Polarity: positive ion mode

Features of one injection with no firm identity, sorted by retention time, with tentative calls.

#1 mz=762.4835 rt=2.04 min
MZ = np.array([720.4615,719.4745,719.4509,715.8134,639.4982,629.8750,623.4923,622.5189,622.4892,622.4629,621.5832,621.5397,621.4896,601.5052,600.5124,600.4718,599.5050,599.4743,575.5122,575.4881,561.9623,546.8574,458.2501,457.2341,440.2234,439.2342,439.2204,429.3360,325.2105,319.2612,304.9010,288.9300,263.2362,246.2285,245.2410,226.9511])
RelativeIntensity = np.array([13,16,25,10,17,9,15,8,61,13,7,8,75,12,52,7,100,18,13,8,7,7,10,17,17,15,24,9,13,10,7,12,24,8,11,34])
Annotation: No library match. Formula: undetermined. Neutral losses: C2H2O to 720.4615, HNCO to 719.4745.

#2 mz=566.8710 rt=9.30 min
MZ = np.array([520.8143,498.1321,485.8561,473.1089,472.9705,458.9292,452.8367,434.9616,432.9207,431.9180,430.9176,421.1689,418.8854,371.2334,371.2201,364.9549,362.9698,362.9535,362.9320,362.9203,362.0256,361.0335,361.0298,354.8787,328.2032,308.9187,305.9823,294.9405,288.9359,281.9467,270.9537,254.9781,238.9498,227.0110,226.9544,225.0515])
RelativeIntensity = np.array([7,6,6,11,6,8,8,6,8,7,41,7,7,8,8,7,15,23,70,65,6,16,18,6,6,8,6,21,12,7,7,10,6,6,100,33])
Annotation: Likely inorganic or metal-containing ion. A better scan would help confirm this. Confidence 0.64.

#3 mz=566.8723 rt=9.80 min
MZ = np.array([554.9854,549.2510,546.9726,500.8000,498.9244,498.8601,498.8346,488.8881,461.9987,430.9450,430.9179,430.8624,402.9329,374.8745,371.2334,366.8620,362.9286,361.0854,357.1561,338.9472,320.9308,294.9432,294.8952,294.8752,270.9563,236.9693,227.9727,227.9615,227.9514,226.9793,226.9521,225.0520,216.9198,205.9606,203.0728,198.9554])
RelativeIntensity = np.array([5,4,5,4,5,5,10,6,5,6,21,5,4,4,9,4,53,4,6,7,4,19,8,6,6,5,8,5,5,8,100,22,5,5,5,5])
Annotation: Likely inorganic or metal-containing ion. A better scan would help confirm this. Confidence 0.71.

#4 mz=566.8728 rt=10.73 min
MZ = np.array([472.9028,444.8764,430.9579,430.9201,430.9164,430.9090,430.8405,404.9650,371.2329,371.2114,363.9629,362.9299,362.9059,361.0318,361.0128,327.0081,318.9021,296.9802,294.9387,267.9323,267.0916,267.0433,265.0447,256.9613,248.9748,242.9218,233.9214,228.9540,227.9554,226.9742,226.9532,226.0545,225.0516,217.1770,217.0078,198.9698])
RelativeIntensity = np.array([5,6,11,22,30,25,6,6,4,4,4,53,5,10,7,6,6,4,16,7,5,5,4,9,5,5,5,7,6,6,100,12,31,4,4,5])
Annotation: Likely inorganic or metal-containing ion. A better scan would help confirm this. Confidence 0.71.

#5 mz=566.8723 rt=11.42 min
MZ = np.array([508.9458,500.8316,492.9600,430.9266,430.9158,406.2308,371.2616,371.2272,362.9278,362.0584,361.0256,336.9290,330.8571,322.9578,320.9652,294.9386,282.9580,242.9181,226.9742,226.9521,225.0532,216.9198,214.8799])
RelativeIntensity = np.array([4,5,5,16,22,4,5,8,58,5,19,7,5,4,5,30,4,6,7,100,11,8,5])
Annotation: Likely inorganic or metal-containing ion. Confidence 0.80.

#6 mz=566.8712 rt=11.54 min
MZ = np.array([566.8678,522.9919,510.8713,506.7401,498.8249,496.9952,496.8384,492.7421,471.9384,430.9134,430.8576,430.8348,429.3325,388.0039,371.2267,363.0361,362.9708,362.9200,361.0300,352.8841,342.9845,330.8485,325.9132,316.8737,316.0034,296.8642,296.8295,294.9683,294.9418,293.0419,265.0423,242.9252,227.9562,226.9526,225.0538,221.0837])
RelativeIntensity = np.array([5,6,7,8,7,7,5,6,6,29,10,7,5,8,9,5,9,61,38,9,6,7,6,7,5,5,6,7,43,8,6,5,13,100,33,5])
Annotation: Likely inorganic or metal-containing ion. Confidence 0.80.

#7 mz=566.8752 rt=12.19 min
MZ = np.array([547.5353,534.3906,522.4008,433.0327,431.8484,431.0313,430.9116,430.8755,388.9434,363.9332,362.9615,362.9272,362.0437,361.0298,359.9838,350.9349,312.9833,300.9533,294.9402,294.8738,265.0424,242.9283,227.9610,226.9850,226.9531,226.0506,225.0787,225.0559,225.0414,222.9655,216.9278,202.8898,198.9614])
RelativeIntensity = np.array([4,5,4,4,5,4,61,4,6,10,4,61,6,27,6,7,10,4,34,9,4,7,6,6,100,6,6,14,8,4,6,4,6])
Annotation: Likely inorganic or metal-containing ion. Confidence 0.80.

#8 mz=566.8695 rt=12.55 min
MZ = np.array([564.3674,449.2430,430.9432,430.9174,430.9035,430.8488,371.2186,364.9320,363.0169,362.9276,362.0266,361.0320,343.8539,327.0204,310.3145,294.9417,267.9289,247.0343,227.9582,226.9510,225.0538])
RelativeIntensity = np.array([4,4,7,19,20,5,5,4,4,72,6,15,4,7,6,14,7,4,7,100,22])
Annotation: Likely inorganic or metal-containing ion. Confidence 0.80.

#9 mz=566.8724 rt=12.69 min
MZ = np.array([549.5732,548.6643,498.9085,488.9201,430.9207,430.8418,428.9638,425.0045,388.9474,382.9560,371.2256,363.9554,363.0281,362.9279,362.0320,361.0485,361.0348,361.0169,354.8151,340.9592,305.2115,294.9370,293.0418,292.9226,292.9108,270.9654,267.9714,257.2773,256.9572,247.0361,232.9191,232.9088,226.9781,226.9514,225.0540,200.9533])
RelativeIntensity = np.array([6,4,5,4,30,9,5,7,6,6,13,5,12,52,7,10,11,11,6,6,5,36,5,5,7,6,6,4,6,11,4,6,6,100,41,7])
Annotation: Likely inorganic or metal-containing ion. Confidence 0.80.

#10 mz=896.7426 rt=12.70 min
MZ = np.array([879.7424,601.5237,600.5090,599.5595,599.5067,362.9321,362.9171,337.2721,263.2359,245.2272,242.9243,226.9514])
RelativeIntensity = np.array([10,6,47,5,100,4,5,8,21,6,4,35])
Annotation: Tentative composition C56H98NO7+.
Peak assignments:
- 245.2272: C18H29+
- 263.2359: C18H31O+
- 337.2721: C21H37O3+
- 599.5067: C39H67O4+
- 601.5237: C39H69O4+

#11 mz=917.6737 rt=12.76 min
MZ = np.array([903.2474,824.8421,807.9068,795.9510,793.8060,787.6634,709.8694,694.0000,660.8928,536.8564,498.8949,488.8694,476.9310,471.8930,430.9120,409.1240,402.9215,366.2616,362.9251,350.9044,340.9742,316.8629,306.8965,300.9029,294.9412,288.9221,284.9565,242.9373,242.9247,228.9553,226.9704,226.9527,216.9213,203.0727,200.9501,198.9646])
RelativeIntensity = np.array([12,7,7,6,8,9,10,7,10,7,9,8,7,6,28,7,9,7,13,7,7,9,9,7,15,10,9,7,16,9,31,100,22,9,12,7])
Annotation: Tentative composition C56H94KO7+. Another ion of the same compound would help confirm this.

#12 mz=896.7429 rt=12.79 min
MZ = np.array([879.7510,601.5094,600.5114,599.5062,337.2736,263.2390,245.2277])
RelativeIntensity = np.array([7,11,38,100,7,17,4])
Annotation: Tentative composition C56H98NO7+.
Peak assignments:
- 245.2277: C18H29+
- 263.2390: C18H31O+
- 337.2736: C21H37O3+
- 599.5062: C39H67O4+
- 601.5094: C35H69O7+

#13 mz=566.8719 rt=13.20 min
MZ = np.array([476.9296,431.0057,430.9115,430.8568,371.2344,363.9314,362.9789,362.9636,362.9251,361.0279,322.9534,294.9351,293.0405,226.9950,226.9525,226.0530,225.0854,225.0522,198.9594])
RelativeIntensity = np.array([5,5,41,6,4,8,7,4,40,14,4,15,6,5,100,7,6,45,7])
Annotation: Likely inorganic or metal-containing ion. Confidence 0.80.

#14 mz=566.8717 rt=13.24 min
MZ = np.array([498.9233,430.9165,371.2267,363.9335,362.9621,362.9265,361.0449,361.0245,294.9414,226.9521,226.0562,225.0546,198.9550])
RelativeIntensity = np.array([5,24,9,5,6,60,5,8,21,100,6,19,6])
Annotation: Likely inorganic or metal-containing ion. Confidence 0.80.

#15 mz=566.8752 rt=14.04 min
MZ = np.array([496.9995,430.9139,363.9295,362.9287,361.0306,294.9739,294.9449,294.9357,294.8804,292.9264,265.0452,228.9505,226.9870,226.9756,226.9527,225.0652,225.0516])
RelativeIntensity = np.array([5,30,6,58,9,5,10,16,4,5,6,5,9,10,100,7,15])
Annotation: Likely inorganic or metal-containing ion. Confidence 0.80.

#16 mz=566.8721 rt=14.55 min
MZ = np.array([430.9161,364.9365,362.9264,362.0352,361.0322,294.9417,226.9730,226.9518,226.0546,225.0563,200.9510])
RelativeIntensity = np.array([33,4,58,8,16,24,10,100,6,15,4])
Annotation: Likely inorganic or metal-containing ion. Confidence 0.80.
